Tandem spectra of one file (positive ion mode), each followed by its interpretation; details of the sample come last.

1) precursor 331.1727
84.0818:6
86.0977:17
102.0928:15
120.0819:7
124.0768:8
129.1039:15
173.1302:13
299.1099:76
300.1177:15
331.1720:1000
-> Small ions: 124.0768 C7H10NO+, 120.0819 C8H10N+, 86.0977 C5H12N+, 84.0818 C5H10N+. RT 138 s.

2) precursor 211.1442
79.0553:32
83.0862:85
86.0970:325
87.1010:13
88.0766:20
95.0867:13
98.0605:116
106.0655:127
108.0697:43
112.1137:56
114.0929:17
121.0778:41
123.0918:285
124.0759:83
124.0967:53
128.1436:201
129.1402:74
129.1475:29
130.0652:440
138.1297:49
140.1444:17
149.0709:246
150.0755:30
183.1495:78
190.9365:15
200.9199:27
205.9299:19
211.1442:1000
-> C11H19N2O2+; most likely C11H18N2O2 as [M+H]+. No structure assigned. RT 139 s.
Annotated peaks: 211.1442: C11H19N2O2+ precursor; 183.1495: C10H19N2O+; 149.0709: C8H9N2O+; 130.0652: C9H8N+; 128.1436: C8H18N+; 124.0759: C7H10NO+; 123.0918: C7H11N2+; 106.0655: C7H8N+; 98.0605: C5H8NO+; 88.0766: C4H10NO+; 86.0970: C5H12N+; 83.0862: C6H11+; 79.0553: C6H7+

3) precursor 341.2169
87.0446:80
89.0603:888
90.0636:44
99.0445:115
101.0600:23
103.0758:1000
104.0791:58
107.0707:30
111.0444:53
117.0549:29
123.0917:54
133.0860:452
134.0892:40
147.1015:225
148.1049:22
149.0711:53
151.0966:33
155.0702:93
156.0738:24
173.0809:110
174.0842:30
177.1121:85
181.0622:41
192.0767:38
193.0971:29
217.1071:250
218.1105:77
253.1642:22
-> Tentatively COCCOCCOCCOCCOCCOCCOCCO or a related isomer (C15H32O8, [M+H]+). RT 139 s.
Candidates for C15H32O8 [M+H]+, with the chance of each: COCCOCCOCCOCCOCCOCCOCCO 0.40; not listed 0.60
Annotated peaks: 177.1121: C8H17O4+; 147.1015: C7H15O3+; 111.0444: C6H7O2+; 103.0758: C5H11O2+; 99.0445: C5H7O2+; 89.0603: C4H9O2+; 87.0446: C4H7O2+

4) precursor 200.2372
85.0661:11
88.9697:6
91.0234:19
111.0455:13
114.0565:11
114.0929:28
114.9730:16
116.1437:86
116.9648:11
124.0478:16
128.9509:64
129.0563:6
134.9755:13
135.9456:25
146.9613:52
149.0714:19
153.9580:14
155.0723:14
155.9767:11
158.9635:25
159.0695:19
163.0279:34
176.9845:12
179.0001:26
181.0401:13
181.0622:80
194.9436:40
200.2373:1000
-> Tentative composition C13H30N+. RT 140 s.

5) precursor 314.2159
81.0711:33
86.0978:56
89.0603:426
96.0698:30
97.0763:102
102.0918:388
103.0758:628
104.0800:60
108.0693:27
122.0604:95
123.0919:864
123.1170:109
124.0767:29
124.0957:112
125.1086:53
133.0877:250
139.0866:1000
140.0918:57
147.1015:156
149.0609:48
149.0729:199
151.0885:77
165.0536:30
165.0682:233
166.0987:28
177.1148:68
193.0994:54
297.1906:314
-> Tentative composition C13H32NO7+. Some main peaks are unassigned, so the spectrum may be mixed. RT 140 s.

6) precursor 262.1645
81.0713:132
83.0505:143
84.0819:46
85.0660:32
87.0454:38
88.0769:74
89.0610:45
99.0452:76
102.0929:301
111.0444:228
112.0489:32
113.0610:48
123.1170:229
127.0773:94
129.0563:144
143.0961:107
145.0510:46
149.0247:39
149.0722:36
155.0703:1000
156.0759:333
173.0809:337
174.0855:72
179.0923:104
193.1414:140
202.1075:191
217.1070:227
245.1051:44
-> Tentative composition C12H24NO5+. A better scan would help confirm this. RT 140 s.

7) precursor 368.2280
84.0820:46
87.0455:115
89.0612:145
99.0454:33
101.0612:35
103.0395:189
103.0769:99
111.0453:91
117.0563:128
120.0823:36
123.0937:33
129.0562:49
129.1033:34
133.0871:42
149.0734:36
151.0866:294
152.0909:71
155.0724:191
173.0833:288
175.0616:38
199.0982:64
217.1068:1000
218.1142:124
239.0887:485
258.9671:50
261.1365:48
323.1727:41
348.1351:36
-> Small ions: 111.0453 C6H7O2+, 103.0395 C4H7O3+. RT 141 s.

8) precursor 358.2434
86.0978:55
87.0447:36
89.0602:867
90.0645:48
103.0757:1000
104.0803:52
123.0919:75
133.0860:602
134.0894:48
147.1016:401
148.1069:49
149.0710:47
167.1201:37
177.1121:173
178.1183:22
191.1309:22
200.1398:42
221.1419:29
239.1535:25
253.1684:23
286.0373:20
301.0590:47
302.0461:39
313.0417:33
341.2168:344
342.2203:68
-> [M+NH4]+ of C15H32O8, probably COCCOCCOCCOCCOCCOCCOCCO. Likely class: Organooxygen compounds. RT 141 s.
Candidates for C15H32O8 [M+NH4]+, with the chance of each: COCCOCCOCCOCCOCCOCCOCCO 0.76; not listed 0.24
Annotated peaks: 341.2168: C15H33O8+; 177.1121: C8H17O4+; 147.1016: C7H15O3+ (*CCOCCOCCOC); 103.0757: C5H11O2+ (*CCOCCOC); 89.0602: C4H9O2+

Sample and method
Organism: Homo sapiens
Acquired on: Q Exactive
Preparation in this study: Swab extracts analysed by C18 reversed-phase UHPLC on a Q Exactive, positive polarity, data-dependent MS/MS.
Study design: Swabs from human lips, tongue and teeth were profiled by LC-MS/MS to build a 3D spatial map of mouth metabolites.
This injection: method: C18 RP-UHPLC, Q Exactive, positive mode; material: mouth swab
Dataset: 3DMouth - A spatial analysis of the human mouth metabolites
Keywords: Human, Swab, Mouth, Teeth
